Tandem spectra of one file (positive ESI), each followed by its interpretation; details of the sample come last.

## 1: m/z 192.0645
128.0488:8[C9H6N+ loss of CH2O2 + H2O] 132.0447:3 146.0082:2 146.0599:100[C9H8NO+ loss of CH2O2] 147.0641:3 148.0660:2 150.0841:2 167.9769:3 174.0530:46 175.0614:6 181.0881:2 192.0668:30[C10H10NO3+ (precursor)]
Call: [M+H]+ of C10H9NO3; best candidate, uncertain: (2-oxo-2,3-dihydro-1H-indol-3-yl)acetic acid, O=C(O)CC1C(O)=Nc2ccccc21. This scan alone may not settle the call. Confidence 0.51. RT = 2.1 min.
Structure candidates for C10H9NO3 [M+H]+, most likely first: 0.51 (2-oxo-2,3-dihydro-1H-indol-3-yl)acetic acid, O=C(O)CC1C(O)=Nc2ccccc21; 0.04 5-hydroxyindole-3-acetic acid, O=C(O)Cc1c[nH]c2ccc(O)cc12; 0.45 none of these

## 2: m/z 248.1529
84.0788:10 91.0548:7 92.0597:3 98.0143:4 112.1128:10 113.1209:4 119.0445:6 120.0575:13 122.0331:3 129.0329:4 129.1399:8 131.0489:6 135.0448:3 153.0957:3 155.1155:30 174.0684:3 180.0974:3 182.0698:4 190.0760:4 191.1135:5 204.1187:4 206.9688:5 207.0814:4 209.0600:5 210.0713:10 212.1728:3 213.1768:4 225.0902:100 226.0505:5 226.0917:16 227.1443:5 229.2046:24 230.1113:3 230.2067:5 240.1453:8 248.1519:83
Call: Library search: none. No confident formula. Fragments with one fitting formula: 112.1128 C7H14N+. RT = 2.3 min

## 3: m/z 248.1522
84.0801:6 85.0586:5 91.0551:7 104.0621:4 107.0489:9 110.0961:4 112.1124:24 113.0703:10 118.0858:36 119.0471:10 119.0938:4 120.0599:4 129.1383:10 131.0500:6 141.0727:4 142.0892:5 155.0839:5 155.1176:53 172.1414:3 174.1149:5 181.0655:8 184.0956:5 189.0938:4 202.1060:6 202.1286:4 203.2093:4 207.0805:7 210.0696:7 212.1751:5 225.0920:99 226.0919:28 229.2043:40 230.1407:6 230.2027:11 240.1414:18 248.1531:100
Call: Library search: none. No confident formula. Fragments with one fitting formula: 129.1383 C7H17N2+, 113.0703 C5H9N2O+, 112.1124 C7H14N+, 84.0801 C5H10N+. RT = 2.3 min

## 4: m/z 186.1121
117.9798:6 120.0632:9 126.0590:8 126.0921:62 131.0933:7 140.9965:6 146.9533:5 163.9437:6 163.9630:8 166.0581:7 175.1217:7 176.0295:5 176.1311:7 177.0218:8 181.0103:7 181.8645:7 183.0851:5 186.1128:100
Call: Best ion formula, uncertain: C9H16NO3+. RT = 2.4 min

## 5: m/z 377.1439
86.0979:4 101.0721:4[C4H9N2O+] 145.0650:3[C10H9O+] 149.0592:15[C9H9O2+] 150.0141:4 171.0110:5 172.0835:10 176.0261:6 180.0589:3 184.0804:3 194.9897:4 198.0670:9[C11H8N3O+] 200.0800:7 207.0932:3[C14H11N2+] 216.0735:10[C8H12N2O5+•] 217.0709:4[C9H13O6+] 228.9493:5 243.0886:76[C12H11N4O2+] 244.0687:4 244.0902:8 259.0273:8 273.1419:4 276.9392:3 281.1657:6 284.0665:6[C14H10N3O4+ loss of C3H11NO2] 294.9594:5 306.9782:5 311.0643:3 316.1175:3 321.0568:5 325.9526:4 333.0583:4 338.9150:6 356.0369:4 375.1734:5 377.1488:100[C17H21N4O6+ (precursor)]
Call: [M+H]+ of C17H20N4O6; best candidate, uncertain: Riboflavin, Cc1cc2nc3c(=O)[nH]c(=O)nc-3n(CC(O)C(O)C(O)CO)c2cc1C. Class: Pteridines and derivatives. Confidence 0.58. RT = 2.3 min.
Structure candidates for C17H20N4O6 [M+H]+, most likely first: 0.58 Riboflavin, Cc1cc2nc3c(=O)[nH]c(=O)nc-3n(CC(O)C(O)C(O)CO)c2cc1C; 0.42 none of these

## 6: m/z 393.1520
149.0590:4 168.8287:5 169.0942:4 183.9530:4 190.0939:4[C5H12N5O3+] 201.0625:4[C6H9N4O4+] 202.0716:5 203.0635:4 204.0880:5 216.0884:58[C10H10N5O+] 216.1337:4 217.0930:23 219.0976:6 225.0650:15 230.0842:7 230.1166:5 231.1042:8 240.0884:16 241.0890:10 246.0967:10[C10H16NO6+] 258.0949:7[C9H14N4O5+•] 262.1219:4 272.1573:4 275.9308:4 283.0935:4 297.7984:4 300.0688:5 300.1101:51[C14H14N5O3+ loss of C2H7NO3] 301.1086:11 333.1325:5 359.0095:4 361.1278:7[C15H17N6O5+ loss of CH4O] 375.0636:4 378.1331:5 378.1585:5 393.1533:100[C16H21N6O6+ (precursor)]
Call: [M+H]+ of C16H20N6O6; best candidate, uncertain: COC(=O)NC(C(=O)OC)C(O)Cc1c(C)nc2n(C)c3nc[nH]c3c(=O)n12. Confidence 0.69. RT = 2.3 min.
Structure candidates for C16H20N6O6 [M+H]+, most likely first: 0.69 COC(=O)NC(C(=O)OC)C(O)Cc1c(C)nc2n(C)c3nc[nH]c3c(=O)n12; 0.31 none of these

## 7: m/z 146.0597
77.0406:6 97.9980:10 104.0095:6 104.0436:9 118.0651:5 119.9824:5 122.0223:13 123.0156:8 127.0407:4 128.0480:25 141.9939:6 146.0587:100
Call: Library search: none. No confident formula. Losses from the precursor: CO to 118.0651. Fragments with one fitting formula: 118.0651 C8H8N+. RT = 2.2 min

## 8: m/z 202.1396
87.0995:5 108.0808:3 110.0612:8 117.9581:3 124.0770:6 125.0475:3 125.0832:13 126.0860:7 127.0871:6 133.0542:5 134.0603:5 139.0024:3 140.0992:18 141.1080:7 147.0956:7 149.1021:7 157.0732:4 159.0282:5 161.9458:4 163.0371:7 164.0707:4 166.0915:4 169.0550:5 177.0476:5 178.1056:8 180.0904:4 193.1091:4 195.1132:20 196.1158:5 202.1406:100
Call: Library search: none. No confident formula. RT = 2.4 min

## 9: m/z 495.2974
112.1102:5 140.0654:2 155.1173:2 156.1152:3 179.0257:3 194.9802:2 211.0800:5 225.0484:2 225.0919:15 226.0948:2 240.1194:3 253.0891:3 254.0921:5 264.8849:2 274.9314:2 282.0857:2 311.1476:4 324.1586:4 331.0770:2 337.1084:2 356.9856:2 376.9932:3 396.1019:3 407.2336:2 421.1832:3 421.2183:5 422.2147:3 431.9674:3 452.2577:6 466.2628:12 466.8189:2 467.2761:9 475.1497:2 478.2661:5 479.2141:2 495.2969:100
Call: The ion is C28H39N4O4+. This scan alone may not settle the call. RT = 2.3 min

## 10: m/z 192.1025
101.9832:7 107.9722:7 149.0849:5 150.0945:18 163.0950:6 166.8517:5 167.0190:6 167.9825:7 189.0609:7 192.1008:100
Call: Best ion formula, uncertain: C11H14NO2+. RT = 2.0 min

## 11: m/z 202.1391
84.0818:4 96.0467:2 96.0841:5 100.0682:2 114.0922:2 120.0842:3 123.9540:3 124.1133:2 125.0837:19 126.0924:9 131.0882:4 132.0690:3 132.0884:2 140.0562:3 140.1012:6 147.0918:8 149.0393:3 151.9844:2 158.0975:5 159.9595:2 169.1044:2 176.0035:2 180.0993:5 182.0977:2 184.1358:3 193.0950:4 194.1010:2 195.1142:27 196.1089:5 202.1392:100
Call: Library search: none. No confident formula. Fragments with one fitting formula: 84.0818 C5H10N+. Often a marker: 84.0818 (lysine or pipecolate immonium); isomers are possible. RT = 2.4 min

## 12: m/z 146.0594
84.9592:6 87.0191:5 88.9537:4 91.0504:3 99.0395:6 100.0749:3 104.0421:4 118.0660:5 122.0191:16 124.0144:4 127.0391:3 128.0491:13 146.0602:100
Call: Best ion formula, uncertain: C9H8NO+. This scan alone may not settle the call. RT = 2.1 min

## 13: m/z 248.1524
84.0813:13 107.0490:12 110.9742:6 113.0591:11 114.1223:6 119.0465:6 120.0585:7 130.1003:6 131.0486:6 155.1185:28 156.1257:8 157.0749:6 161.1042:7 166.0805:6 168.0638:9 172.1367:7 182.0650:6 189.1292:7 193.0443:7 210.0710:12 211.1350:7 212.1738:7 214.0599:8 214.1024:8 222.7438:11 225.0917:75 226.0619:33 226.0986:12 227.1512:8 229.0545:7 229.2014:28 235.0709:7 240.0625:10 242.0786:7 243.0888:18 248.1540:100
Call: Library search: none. No confident formula. Fragments with one fitting formula: 155.1185 C8H15N2O+, 84.0813 C5H10N+. Often a marker: 84.0813 (lysine or pipecolate immonium); isomers are possible. RT = 2.3 min

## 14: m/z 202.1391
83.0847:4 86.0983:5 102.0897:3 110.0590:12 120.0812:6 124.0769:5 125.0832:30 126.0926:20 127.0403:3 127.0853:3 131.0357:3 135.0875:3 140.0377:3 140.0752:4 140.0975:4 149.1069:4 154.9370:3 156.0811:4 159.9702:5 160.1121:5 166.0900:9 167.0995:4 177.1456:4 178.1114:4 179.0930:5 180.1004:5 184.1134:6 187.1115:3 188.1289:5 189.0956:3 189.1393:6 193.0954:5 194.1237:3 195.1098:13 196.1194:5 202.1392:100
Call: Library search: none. No confident formula. RT = 2.4 min

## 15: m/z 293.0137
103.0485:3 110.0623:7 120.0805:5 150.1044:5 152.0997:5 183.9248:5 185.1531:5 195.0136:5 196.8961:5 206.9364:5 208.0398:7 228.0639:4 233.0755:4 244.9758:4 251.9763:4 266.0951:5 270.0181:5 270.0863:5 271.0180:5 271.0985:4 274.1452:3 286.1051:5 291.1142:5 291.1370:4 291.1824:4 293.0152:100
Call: Best ion formula, uncertain: C9H10N4NaO2S2+. This scan alone may not settle the call. RT = 2.2 min

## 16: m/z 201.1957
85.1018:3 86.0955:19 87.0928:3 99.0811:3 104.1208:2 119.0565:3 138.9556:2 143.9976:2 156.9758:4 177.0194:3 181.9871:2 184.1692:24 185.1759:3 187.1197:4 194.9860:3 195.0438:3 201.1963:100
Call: Likely formula C11H24N2O ([M+H]+, ion C11H25N2O+). RT = 2.2 min

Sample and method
Organism: Homo sapiens
Acquired on: impact
Time: day 2
Method: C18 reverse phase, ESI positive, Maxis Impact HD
Extract: ethanol-water (9:1)
Clinical group: healthy
Material: feces
Dataset: Malawi Legume Study
Keywords: Stool, metabolomics
MassIVE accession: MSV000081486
